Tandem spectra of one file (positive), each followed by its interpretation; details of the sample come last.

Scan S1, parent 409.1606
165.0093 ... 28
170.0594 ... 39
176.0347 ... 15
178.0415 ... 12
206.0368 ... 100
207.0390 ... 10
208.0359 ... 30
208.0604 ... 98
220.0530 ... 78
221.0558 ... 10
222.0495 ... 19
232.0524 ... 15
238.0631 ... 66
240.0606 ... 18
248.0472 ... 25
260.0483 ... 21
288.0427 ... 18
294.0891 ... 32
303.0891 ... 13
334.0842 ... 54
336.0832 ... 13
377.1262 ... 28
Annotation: Reads as metal adduct ion. RT = 3.6 min

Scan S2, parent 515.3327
93.0691 ... 9
107.0842 ... 19
109.0982 ... 11
121.0996 ... 20
123.1139 ... 12
131.0869 ... 11 <C10H11+>
133.1009 ... 12 <C10H13+>
135.1158 ... 17
145.1007 ... 18 <C11H13+>
147.1172 ... 16 <C11H15+>
149.1327 ... 24 <C11H17+>
159.1195 ... 15
161.1324 ... 9 <C12H17+>
163.1464 ... 9
173.1355 ... 10
187.1465 ... 14
243.2108 ... 24
261.2204 ... 100
262.2266 ... 11
335.2584 ... 18
353.2672 ... 8
515.3378 ... 29 <precursor>
Annotation: Ion formula probably C29H48NaO6+. This scan alone may not settle the call. RT = 5.7 min

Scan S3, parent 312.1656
103.0541 ... 6 <C8H7+>
112.0744 ... 4 <C6H10NO+>
131.0479 ... 14 <C9H7O+>
138.0907 ... 5 <C8H12NO+>
141.0687 ... 87 <C11H9+>
142.0719 ... 9
161.0603 ... 4 <C10H9O2+>
169.0644 ... 100 <C12H9O+>
170.0671 ... 16
197.0595 ... 36
198.0624 ... 5
199.0741 ... 24
200.0770 ... 5
227.0708 ... 40 <C11H15O3S+ loss of C5H11N>
228.0735 ... 7
Annotation: Ion formula probably C16H26NO3S+. RT = 6.1 min

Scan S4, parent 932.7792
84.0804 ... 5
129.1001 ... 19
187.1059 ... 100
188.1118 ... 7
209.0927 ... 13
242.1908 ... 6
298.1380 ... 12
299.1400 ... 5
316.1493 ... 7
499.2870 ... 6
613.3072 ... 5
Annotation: Ion formula probably C60H102NO6+. This scan alone may not settle the call. Some main peaks are unassigned, so the spectrum may be mixed. RT = 6.3 min

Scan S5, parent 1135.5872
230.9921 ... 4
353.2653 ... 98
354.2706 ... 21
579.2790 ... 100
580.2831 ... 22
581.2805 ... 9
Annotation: Ion formula probably C50H96NaO22S2+. Some main peaks are unassigned, so the spectrum may be mixed. RT = 6.7 min

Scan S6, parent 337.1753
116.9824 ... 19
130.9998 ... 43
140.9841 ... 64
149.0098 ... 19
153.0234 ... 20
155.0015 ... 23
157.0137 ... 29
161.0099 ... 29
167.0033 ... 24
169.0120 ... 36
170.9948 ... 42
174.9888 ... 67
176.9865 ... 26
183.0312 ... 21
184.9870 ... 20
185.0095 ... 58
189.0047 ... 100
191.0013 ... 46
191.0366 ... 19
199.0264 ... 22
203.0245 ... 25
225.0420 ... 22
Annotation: Reads as metal adduct ion. This scan alone may not settle the call. RT = 10.8 min

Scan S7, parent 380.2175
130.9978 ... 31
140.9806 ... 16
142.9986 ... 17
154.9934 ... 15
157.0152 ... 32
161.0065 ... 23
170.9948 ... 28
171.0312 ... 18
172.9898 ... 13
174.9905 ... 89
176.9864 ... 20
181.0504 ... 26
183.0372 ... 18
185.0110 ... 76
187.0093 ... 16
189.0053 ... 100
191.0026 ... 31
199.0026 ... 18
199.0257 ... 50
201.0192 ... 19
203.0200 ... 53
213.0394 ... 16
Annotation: Reads as metal adduct ion. RT = 11.9 min

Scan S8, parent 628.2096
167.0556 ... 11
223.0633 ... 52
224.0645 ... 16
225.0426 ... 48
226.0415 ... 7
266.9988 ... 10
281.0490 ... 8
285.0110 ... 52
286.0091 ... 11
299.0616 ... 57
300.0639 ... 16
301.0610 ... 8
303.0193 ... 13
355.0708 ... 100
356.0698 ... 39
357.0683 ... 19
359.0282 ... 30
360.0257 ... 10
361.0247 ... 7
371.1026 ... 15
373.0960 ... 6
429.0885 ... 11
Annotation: Reads as siloxane background ion. This scan alone may not settle the call. RT = 13.2 min

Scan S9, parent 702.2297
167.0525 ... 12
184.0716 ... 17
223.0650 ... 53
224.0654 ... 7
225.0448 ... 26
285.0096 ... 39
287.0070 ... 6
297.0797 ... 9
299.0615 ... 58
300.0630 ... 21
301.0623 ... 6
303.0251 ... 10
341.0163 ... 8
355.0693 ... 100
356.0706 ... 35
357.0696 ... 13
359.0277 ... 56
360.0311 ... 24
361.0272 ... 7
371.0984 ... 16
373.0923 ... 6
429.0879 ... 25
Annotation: Reads as siloxane background ion. RT = 14.4 min

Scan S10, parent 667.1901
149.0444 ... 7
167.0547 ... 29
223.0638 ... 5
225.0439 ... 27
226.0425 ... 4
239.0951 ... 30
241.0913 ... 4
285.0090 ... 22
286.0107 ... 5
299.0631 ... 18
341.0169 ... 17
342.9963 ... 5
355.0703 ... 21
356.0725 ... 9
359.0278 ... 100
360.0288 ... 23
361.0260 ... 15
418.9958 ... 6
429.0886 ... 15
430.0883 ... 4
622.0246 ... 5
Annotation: Reads as siloxane background ion. RT = 14.4 min

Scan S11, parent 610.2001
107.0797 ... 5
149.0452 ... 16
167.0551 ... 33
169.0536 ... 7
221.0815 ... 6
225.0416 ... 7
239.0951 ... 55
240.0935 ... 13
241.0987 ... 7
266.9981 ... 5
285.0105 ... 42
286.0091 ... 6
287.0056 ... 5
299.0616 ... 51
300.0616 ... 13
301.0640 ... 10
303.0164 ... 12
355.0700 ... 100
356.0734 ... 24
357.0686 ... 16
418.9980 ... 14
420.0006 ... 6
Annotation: Reads as siloxane background ion. RT = 14.5 min

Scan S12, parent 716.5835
252.2669 ... 17 <C17H34N+>
253.2740 ... 4
264.2684 ... 100 <C18H34N+>
265.2692 ... 20
282.2795 ... 10 <C18H36NO+>
506.4993 ... 4
518.4941 ... 13 <C34H64NO2+>
519.4989 ... 4
520.5046 ... 4 <C34H66NO2+>
536.5046 ... 5 <C34H66NO3+>
Annotation: Ion formula probably C44H78NO6+. Another ion of the same compound would help confirm this. RT = 14.9 min

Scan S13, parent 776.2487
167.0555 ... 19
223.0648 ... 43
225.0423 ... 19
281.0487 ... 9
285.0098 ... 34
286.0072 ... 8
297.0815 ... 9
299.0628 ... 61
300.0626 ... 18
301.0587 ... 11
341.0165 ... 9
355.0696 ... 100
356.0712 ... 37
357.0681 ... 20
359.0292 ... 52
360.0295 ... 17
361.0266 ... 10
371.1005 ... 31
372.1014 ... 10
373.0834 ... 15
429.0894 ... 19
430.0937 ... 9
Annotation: Reads as siloxane background ion. RT = 15.4 min

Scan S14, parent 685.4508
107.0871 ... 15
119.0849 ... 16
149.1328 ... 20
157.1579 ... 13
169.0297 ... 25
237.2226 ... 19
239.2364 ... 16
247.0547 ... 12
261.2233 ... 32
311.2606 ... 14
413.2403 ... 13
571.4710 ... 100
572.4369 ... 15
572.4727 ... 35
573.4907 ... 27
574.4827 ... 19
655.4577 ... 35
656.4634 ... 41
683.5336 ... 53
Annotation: Ion formula probably C37H66O9P+. This scan alone may not settle the call. RT = 15.6 min

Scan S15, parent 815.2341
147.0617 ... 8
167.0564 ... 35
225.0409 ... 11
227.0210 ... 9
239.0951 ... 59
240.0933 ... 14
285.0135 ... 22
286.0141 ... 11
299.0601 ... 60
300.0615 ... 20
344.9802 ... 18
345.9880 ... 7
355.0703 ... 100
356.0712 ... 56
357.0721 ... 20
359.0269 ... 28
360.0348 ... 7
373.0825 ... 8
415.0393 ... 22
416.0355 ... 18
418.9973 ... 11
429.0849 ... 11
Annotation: Reads as siloxane background ion. RT = 16.2 min

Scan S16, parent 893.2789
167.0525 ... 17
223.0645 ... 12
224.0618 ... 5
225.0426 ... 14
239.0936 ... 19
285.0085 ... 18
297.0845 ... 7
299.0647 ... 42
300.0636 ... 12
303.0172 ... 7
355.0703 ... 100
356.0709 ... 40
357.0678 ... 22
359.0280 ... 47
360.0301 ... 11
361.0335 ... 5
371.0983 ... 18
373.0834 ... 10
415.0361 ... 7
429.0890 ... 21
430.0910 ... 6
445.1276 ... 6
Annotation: Reads as siloxane background ion. RT = 16.2 min

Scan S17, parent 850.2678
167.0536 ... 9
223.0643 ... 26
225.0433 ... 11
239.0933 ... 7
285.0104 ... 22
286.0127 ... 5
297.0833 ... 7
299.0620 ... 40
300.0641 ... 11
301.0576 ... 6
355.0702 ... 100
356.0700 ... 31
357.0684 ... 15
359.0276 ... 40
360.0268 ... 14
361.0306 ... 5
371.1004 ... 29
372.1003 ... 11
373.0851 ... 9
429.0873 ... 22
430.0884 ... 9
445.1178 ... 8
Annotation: Reads as siloxane background ion. RT = 16.2 min

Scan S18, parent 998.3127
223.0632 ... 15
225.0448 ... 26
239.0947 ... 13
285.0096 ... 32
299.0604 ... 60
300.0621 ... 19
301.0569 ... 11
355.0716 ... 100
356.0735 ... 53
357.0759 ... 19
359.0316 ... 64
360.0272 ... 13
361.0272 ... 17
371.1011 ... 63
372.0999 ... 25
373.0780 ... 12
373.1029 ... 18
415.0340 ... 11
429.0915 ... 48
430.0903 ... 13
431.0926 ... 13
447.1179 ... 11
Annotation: Reads as siloxane background ion. RT = 16.4 min

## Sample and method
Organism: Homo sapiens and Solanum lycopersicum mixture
Instrument: maXis
Sample: extract: 70/30 methanol/water, SPE Oasis HLB; serum percent: 0; material: mixture of human serum (NIST SRM 1950), human fecal extracts and tomato seedling extract
Dataset: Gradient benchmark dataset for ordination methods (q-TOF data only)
